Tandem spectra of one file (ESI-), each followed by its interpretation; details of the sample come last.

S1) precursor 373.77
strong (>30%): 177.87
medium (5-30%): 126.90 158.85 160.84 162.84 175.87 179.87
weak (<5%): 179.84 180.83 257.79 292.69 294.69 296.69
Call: Reads as inorganic or metal-containing ion. This scan alone may not settle the call. It comes off at 28 s.

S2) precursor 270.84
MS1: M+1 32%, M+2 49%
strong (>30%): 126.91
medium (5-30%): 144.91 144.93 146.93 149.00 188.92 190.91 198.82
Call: Reads as inorganic or metal-containing ion. This scan alone may not settle the call. It comes off at 29 s.

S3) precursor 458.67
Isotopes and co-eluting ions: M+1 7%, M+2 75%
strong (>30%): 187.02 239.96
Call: Reads as inorganic or metal-containing ion. This scan alone may not settle the call. It comes off at 300 s.

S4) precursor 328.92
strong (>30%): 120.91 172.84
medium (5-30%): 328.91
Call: Reads as inorganic or metal-containing ion. This scan alone may not settle the call. It comes off at 402 s.

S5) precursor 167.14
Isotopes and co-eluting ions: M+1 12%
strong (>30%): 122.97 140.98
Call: The ion is C11H19O-. May be an in-source fragment. It comes off at 407 s.

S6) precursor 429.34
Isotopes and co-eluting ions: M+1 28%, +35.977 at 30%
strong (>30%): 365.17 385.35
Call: The ion is C28H45O3-. This scan alone may not settle the call. It comes off at 533 s.

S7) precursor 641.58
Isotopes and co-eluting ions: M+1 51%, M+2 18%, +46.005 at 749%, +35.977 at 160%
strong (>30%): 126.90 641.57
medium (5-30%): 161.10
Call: Best ion formula, uncertain: C39H77O6-. Another ion of the same compound would help confirm this. It comes off at 581 s.

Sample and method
Sample origin: Asparagopsis taxiformis
MS platform: Bruker timsTOF
Study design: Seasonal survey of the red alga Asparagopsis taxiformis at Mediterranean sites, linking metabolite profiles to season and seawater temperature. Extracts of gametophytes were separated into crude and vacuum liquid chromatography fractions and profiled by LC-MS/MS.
Material: gametophyte thalli
Time: Summer
Sampling year: 2022
Run details: chromatography: Reversed phase; Phenomenex Kinetex C18 (50 x 2.1mm,1.7um); fractiontype: B'
Dataset: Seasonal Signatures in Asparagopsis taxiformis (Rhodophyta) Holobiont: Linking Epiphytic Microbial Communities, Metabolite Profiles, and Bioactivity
